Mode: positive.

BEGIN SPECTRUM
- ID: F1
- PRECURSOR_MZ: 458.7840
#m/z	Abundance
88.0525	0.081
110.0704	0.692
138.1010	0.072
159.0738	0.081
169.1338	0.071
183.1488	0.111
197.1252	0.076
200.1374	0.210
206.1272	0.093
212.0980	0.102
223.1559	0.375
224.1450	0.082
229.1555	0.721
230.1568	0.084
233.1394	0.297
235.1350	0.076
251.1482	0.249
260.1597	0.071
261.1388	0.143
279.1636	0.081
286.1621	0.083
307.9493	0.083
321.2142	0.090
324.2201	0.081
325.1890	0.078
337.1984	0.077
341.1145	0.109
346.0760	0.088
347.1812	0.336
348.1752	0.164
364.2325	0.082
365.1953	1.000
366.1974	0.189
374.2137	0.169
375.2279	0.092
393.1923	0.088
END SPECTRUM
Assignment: Low-mass fragments fit 169.1338 C9H17N2O+, 110.0704 C5H8N3+. RT = 253 s

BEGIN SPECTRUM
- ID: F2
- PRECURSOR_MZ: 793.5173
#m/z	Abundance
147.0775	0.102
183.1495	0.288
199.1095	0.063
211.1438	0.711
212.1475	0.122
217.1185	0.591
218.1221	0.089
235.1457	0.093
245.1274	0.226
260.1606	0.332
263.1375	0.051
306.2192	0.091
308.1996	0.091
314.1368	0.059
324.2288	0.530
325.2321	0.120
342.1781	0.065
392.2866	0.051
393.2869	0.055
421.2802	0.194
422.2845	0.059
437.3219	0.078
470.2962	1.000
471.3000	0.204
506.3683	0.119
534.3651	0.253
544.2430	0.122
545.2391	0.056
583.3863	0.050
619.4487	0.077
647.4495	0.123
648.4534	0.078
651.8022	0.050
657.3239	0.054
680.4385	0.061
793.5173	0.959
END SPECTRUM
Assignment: Tentative composition C39H69N8O9+. RT = 253 s.
Assigned peaks: 793.5173: precursor | 680.4385: C38H58N5O6+ (loss of CH11N3O3) | 648.4534: C31H62N5O9+ (loss of C8H7N3) | 619.4487: C28H59N8O7+ (loss of C11H10O2) | 470.2962: C22H40N5O6+ | 393.2869: C21H37N4O3+ | 392.2866: C17H38N5O5+ | 342.1781: C14H24N5O5+ | 324.2288: C17H30N3O3+ | 314.1368: C14H16N7O2+ | 211.1438: C11H19N2O2+ | 183.1495: C10H19N2O+

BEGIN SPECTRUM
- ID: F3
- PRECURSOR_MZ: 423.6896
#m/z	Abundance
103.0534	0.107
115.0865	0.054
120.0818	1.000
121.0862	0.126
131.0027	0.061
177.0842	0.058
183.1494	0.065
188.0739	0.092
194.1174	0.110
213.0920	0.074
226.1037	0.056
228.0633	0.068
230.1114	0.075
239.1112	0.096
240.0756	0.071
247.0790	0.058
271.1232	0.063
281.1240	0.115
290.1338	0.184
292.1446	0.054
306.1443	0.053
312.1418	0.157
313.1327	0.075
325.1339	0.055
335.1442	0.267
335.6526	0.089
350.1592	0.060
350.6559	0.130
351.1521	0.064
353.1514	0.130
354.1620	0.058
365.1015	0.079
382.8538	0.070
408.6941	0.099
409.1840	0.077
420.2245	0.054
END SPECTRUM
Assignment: Low-mass fragments fit 115.0865 C5H11N2O+, 103.0534 C8H7+. RT = 256 s

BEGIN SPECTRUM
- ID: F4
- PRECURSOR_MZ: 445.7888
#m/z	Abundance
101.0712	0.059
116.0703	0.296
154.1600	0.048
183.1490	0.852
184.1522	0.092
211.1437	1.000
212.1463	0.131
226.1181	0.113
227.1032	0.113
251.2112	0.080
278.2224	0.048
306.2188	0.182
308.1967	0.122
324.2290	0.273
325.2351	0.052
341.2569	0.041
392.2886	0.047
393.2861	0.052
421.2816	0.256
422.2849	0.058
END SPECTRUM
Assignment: Low-mass fragments fit 116.0703 C5H10NO2+, 101.0712 C4H9N2O+. RT = 257 s

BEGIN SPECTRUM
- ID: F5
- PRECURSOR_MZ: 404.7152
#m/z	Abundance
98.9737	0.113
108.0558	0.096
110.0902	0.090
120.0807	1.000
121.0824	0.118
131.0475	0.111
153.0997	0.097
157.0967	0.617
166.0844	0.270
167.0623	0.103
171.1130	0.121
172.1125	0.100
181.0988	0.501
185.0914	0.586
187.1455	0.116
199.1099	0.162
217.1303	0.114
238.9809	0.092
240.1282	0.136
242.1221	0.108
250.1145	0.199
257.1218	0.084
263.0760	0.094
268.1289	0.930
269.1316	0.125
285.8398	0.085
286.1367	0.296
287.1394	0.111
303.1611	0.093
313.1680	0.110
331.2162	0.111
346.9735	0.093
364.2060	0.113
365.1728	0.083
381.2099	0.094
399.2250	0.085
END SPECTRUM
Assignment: Low-mass fragments fit 172.1125 C12H14N+, 120.0807 C8H10N+. RT = 257 s

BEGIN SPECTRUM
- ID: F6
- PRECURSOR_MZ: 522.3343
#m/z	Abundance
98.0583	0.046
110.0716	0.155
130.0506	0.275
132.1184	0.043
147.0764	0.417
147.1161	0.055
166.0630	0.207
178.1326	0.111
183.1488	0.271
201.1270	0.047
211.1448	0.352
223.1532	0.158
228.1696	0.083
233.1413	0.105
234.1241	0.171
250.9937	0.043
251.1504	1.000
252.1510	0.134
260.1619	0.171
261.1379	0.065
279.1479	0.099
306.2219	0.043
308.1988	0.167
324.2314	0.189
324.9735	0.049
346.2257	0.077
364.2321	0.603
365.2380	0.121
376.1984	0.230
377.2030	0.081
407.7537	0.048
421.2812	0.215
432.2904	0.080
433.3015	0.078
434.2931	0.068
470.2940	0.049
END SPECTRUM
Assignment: Low-mass fragments fit 147.1161 C11H15+, 147.0764 C5H11N2O3+, 130.0506 C5H8NO3+. RT = 258 s

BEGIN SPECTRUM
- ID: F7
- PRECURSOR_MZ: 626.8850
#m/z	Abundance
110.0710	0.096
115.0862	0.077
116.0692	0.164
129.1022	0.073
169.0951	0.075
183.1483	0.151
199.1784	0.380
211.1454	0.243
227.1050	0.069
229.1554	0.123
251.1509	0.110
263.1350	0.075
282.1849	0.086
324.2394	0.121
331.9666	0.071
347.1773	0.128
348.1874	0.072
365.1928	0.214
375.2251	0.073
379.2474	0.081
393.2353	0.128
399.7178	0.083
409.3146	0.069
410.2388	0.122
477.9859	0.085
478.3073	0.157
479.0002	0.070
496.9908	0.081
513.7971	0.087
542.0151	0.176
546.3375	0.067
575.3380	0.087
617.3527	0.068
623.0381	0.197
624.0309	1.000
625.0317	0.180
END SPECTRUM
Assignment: Low-mass fragments fit 115.0862 C5H11N2O+, 110.0710 C5H8N3+. RT = 259 s

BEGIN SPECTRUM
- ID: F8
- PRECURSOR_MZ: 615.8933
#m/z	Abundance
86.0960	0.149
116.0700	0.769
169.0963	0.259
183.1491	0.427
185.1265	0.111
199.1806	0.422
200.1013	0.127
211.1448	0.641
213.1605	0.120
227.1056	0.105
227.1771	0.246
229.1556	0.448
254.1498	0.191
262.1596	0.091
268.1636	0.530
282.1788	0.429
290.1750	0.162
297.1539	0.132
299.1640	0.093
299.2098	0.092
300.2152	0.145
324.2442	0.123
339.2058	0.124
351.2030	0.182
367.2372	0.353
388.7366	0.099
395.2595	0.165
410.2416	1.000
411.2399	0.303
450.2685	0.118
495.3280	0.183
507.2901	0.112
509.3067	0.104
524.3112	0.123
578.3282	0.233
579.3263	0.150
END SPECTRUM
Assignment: Low-mass fragments fit 116.0700 C5H10NO2+, 86.0960 C5H12N+. RT = 260 s

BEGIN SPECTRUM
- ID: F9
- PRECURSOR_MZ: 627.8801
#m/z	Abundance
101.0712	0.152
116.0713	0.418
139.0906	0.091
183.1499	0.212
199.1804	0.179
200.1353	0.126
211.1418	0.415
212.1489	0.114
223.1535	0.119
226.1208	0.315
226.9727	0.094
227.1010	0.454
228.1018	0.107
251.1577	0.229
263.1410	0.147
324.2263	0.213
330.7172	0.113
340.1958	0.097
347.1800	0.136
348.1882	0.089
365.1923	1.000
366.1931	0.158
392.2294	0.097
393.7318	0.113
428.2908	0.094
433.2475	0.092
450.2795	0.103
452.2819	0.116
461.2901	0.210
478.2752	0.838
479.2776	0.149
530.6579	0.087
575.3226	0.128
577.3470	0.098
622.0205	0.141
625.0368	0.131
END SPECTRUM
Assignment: Low-mass fragments fit 116.0713 C5H10NO2+, 101.0712 C4H9N2O+. RT = 261 s

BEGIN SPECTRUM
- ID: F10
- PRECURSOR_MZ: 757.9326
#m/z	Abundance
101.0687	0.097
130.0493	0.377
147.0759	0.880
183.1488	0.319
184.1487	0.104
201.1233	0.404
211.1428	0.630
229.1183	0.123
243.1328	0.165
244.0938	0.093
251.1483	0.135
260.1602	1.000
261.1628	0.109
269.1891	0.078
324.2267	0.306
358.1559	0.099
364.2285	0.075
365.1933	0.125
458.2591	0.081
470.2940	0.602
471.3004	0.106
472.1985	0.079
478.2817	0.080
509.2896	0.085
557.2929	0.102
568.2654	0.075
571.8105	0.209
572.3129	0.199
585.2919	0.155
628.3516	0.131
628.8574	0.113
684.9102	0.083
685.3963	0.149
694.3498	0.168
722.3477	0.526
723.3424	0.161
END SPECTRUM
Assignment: Low-mass fragments fit 147.0759 C5H11N2O3+, 130.0493 C5H8NO3+. RT = 270 s

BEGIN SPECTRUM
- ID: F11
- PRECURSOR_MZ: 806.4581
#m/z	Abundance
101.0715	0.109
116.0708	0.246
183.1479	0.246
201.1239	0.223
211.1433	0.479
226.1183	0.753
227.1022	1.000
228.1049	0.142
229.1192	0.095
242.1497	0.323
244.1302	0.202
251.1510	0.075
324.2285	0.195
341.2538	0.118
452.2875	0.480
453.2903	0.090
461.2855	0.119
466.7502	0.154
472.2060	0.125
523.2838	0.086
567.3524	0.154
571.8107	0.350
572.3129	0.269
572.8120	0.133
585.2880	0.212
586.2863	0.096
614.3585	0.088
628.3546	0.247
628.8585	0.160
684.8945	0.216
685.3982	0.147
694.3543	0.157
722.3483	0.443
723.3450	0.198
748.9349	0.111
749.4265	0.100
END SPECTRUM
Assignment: Low-mass fragments fit 116.0708 C5H10NO2+, 101.0715 C4H9N2O+. RT = 273 s

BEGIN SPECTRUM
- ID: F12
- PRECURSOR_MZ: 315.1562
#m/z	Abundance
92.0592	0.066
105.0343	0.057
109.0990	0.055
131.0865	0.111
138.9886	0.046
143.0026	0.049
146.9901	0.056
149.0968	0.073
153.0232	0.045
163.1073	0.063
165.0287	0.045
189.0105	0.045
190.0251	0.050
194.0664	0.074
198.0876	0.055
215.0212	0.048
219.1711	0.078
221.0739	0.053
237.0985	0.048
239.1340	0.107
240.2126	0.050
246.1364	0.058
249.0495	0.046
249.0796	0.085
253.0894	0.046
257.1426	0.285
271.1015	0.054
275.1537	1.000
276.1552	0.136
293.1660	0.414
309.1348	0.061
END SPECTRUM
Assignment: Low-mass fragments fit 163.1073 C6H15N2O3+, 149.0968 C10H13O+. RT = 416 s

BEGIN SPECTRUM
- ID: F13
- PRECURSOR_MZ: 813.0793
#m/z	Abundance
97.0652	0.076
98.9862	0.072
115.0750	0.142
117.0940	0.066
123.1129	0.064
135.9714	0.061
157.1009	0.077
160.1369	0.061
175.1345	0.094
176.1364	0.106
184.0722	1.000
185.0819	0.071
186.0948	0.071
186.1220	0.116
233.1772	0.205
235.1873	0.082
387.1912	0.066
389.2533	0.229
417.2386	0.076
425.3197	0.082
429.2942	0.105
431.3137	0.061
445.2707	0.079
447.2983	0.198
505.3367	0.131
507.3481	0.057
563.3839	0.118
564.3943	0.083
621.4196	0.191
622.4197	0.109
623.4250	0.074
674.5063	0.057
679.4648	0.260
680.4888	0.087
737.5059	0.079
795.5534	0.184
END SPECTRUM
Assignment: Low-mass fragments fit 157.1009 C12H13+, 97.0652 C6H9O+. RT = 587 s

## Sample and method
Species: Homo sapiens
MS platform: maXis
Method: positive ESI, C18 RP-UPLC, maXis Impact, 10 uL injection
Material: breast milk
Clinical group: healthy
Extract: methanol-water (4:1)
Keywords: breast milk, GNPS, SEED CMI
